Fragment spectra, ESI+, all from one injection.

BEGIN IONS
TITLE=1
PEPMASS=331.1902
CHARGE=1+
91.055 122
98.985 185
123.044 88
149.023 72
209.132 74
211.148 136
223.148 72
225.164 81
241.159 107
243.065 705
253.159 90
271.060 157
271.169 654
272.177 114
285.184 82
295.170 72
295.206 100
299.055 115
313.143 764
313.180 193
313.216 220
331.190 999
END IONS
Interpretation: Likely formula C20H26O4 ([M+H]+, ion C20H27O4+). RT 35.1 min.

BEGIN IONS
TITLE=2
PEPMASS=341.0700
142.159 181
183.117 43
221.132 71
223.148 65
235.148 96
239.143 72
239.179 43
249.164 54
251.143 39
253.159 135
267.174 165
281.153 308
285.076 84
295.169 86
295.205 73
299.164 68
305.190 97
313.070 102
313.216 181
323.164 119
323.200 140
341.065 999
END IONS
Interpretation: Unassigned. RT 35.1 min.

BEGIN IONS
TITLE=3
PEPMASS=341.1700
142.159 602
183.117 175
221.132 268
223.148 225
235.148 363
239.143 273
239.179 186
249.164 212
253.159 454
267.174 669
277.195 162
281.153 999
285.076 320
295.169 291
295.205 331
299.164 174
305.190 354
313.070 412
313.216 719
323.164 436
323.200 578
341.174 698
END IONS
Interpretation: Low-mass fragments fit 142.159 C9H20N+. RT 35.1 min.

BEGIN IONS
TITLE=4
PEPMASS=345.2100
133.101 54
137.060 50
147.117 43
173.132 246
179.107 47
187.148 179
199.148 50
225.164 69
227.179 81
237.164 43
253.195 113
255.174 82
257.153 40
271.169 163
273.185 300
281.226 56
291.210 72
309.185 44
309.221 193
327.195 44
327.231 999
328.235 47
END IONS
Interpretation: Reads as calcium adduct ion (CaC17H36NOCl+). RT 35.2 min.

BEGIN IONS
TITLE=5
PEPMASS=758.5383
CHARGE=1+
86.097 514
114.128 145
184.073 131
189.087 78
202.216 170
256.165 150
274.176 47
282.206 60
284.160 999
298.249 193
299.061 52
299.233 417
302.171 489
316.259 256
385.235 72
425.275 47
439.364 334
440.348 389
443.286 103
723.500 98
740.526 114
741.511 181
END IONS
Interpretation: [M+H]+ of C37H71N7O9; a weak lead is Aspercryptin A1, CCCCCCCCCCC(CO)NC(=O)C(CC(N)=O)NC(=O)C(CCCCCC)NC(=O)C(NC(=O)C(NC(=O)C(N)CO)C(C)O)C(C)CC or something close to it. Likely class: Carboxylic acids and derivatives. RT 35.2 min.
Annotated peaks: m/z 86.097 C5H12N+ | m/z 114.128 C7H16N+ | m/z 184.073 C9H12O4+• | m/z 189.087 C7H13N2O4+ | m/z 202.216 C12H28NO+ | m/z 256.165 C10H20N6O2+• | m/z 274.176 C12H24N3O4+ | m/z 282.206 C16H28NO3+ | m/z 425.275 C20H41O9+ | m/z 440.348 C22H44N6O3+• | m/z 741.511 C37H69N6O9+ (loss of NH3)
Structure candidates for C37H71N7O9 [M+H]+, most likely first: Aspercryptin A1, CCCCCCCCCCC(CO)NC(=O)C(CC(N)=O)NC(=O)C(CCCCCC)NC(=O)C(NC(=O)C(NC(=O)C(N)CO)C(C)O)C(C)CC (0.41) | other (0.59)

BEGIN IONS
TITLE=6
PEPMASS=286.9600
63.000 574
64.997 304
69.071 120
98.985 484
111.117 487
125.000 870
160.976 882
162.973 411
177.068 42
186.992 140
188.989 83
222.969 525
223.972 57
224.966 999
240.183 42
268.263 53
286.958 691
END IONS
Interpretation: Low-mass fragments fit 69.071 C5H9+. RT 35.4 min.

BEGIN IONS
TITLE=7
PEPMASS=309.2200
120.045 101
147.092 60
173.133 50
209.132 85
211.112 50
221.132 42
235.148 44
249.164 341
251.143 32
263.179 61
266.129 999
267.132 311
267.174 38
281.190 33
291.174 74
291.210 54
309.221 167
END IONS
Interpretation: Low-mass fragments fit 173.133 C13H17+. RT 35.5 min.

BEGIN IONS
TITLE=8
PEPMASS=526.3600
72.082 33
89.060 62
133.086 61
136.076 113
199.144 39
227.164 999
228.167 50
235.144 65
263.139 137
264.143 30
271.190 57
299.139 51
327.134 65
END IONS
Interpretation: Low-mass fragments fit 136.076 C8H10NO+, 133.086 C6H13O3+, 89.060 C4H9O2+. RT 35.5 min.

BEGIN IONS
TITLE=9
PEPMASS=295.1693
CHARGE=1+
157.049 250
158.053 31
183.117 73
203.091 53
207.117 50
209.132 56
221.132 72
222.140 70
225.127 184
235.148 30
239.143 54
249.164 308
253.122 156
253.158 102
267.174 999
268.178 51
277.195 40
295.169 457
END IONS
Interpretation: The ion is C20H23O2+. RT 35.6 min.

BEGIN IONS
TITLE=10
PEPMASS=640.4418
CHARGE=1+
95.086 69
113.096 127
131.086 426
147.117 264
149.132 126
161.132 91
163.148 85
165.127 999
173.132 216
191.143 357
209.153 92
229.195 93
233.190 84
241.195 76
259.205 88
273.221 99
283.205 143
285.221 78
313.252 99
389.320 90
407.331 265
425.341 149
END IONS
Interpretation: Likely formula C35H58O9 ([M+NH4]+, ion C35H62NO9+). RT 35.6 min.
Annotated peaks: m/z 95.086 C7H11+ | m/z 113.096 C7H13O+ | m/z 131.086 C10H11+ | m/z 147.117 C11H15+ | m/z 149.132 C11H17+ | m/z 161.132 C12H17+ | m/z 163.148 C12H19+ | m/z 165.127 C11H17O+ | m/z 173.132 C13H17+ | m/z 191.143 C13H19O+ | m/z 209.153 C13H21O2+ | m/z 229.195 C17H25+ | m/z 233.190 C16H25O+ | m/z 241.195 C18H25+ | m/z 259.205 C18H27O+ | m/z 283.205 C20H27O+ | m/z 285.221 C20H29O+

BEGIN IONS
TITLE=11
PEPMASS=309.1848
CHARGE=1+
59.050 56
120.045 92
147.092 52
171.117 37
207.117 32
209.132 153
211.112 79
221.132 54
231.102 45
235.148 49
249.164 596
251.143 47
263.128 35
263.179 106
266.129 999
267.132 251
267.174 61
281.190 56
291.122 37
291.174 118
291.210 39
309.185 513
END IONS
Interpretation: Tentative composition C21H25O2+. RT 35.7 min.

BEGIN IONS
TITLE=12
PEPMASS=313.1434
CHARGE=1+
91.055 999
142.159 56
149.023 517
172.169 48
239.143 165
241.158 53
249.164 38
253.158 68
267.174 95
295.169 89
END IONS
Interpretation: [M+H]+ of C19H20O4; probably Benzyl butyl phthalate, CCCCOC(=O)c1ccccc1C(=O)OCc1ccccc1 or a near isomer. Likely class: Benzene and substituted derivatives. RT 35.7 min.
Annotated peaks: m/z 91.055 C7H7+ | m/z 149.023 C8H5O3+ | m/z 239.143 C17H19O+ (loss of C2H2O3) | m/z 241.158 C17H21O+ (loss of C2O3)
Structure candidates for C19H20O4 [M+H]+, most likely first: Benzyl butyl phthalate, CCCCOC(=O)c1ccccc1C(=O)OCc1ccccc1 (0.42) | other (0.58)

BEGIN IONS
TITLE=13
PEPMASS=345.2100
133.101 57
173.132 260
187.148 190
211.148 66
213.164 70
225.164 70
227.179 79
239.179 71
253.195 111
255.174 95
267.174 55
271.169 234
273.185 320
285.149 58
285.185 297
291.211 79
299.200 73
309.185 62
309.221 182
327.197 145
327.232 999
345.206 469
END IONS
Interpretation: Reads as calcium adduct ion (CaC17H36NOCl+). RT 35.7 min.

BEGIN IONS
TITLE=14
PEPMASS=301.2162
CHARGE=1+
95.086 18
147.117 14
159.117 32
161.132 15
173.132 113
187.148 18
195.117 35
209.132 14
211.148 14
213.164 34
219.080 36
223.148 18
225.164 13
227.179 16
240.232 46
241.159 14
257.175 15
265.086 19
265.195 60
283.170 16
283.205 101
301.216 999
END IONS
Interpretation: The ion is C20H29O2+. RT 35.8 min.

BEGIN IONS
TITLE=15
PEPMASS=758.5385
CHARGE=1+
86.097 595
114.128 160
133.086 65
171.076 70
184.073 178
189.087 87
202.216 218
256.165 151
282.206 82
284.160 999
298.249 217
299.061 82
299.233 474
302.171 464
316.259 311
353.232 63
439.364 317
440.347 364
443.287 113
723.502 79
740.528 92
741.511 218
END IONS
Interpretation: [M+H]+ of C37H71N7O9; a weak lead is Aspercryptin A1, CCCCCCCCCCC(CO)NC(=O)C(CC(N)=O)NC(=O)C(CCCCCC)NC(=O)C(NC(=O)C(NC(=O)C(N)CO)C(C)O)C(C)CC or something close to it. Likely class: Carboxylic acids and derivatives. RT 35.8 min.
Annotated peaks: m/z 86.097 C5H12N+ | m/z 114.128 C7H16N+ | m/z 171.076 C7H11N2O3+ | m/z 184.073 C9H12O4+• | m/z 189.087 C7H13N2O4+ | m/z 202.216 C12H28NO+ | m/z 256.165 C10H20N6O2+• | m/z 440.347 C19H46N5O6+ | m/z 443.287 C21H39N4O6+ | m/z 723.502 C37H67N6O8+ (loss of H2O + NH3) | m/z 740.528 C37H70N7O8+ (loss of H2O) | m/z 741.511 C37H69N6O9+ (loss of NH3)
Structure candidates for C37H71N7O9 [M+H]+, most likely first: Aspercryptin A1, CCCCCCCCCCC(CO)NC(=O)C(CC(N)=O)NC(=O)C(CCCCCC)NC(=O)C(NC(=O)C(NC(=O)C(N)CO)C(C)O)C(C)CC (0.41) | other (0.59)

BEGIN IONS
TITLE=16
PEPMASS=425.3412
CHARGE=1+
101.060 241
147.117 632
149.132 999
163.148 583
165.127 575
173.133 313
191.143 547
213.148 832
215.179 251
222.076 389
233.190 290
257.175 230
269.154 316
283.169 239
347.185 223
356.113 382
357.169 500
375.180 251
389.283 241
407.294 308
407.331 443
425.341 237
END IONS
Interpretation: Tentative composition C29H45O2+. RT 35.9 min.
Annotated peaks: m/z 101.060 C5H9O2+ | m/z 147.117 C11H15+ | m/z 149.132 C11H17+ | m/z 163.148 C12H19+ | m/z 165.127 C11H17O+ | m/z 173.133 C13H17+ | m/z 191.143 C13H19O+ | m/z 215.179 C16H23+ | m/z 233.190 C16H25O+ | m/z 269.154 C18H21O2+ | m/z 283.169 C19H23O2+ | m/z 407.331 C29H43O+ (loss of H2O) | m/z 425.341 C29H45O2+ precursor

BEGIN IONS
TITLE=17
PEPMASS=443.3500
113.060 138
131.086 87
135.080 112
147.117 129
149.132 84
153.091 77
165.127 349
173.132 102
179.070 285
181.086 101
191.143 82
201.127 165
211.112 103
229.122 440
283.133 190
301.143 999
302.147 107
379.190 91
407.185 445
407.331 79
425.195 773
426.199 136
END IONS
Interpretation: Low-mass fragments fit 173.132 C13H17+, 149.132 C11H17+, 147.117 C11H15+, 135.080 C9H11O+, 131.086 C10H11+, 113.060 C6H9O2+. RT 35.9 min.

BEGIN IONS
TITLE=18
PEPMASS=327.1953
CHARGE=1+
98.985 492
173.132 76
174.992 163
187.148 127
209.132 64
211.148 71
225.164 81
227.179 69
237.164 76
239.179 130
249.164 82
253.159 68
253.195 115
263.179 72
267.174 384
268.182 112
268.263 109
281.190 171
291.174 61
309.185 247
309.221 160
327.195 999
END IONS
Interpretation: The ion is C21H27O3+. RT 36.0 min.
Annotated peaks: m/z 173.132 C13H17+ | m/z 187.148 C14H19+ | m/z 209.132 C16H17+ | m/z 211.148 C16H19+ | m/z 225.164 C17H21+ | m/z 227.179 C17H23+ | m/z 237.164 C18H21+ (loss of C3H6O3) | m/z 239.179 C18H23+ (loss of C3H4O3) | m/z 249.164 C19H21+ (loss of C2H6O3) | m/z 253.159 C18H21O+ (loss of C3H6O2) | m/z 253.195 C19H25+ (loss of C2H2O3) | m/z 263.179 C20H23+ (loss of CH2O2 + H2O) | m/z 267.174 C19H23O+ (loss of C2H4O2) | m/z 268.182 C19H24O+• | m/z 281.190 C20H25O+ (loss of CH2O2) | m/z 309.185 C21H25O2+ (loss of H2O) | m/z 327.195 C21H27O3+ precursor

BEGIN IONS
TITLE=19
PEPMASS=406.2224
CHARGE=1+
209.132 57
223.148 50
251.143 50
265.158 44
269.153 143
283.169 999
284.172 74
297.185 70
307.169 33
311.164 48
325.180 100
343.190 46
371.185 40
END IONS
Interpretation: Likely formula C22H28O6 ([M+NH4]+, ion C22H32NO6+). RT 36.0 min.

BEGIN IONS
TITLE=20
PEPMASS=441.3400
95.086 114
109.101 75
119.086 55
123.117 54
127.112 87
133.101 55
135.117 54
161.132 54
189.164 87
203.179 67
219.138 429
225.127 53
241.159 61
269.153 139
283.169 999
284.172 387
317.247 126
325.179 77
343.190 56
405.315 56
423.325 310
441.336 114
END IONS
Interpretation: Low-mass fragments fit 161.132 C12H17+, 135.117 C10H15+, 133.101 C10H13+, 127.112 C8H15O+, 123.117 C9H15+, 119.086 C9H11+, 109.101 C8H13+, 95.086 C7H11+. RT 36.0 min.

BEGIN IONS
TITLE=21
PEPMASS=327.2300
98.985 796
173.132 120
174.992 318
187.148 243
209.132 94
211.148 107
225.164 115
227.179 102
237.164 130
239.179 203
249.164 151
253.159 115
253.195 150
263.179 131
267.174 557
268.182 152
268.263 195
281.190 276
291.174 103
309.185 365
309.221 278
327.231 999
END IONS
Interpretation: Neutral losses: H2O to 309.221, C2H6O to 281.190. Low-mass fragments fit 173.132 C13H17+. RT 36.0 min.

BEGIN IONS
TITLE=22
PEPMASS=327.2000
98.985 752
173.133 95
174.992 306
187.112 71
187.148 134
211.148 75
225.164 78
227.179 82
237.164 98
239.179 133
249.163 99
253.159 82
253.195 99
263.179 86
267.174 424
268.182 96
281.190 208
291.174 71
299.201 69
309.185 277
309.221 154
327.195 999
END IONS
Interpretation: Unknown. RT 36.3 min.

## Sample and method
Source: Aspergillus nidulans
Mass spectrometer: Q Exactive
Preparation in this study: Organic solvent extracts of fungal cultures analysed by LC-MS/MS on a Q Exactive.
Strain: FGSC A4
Genotype: wild type
Extract: organic solvent extract
Study: Effect of HDAC inhibition on metabolome of Aspergillus nidulans and discovery of many aspercryptins
Keywords: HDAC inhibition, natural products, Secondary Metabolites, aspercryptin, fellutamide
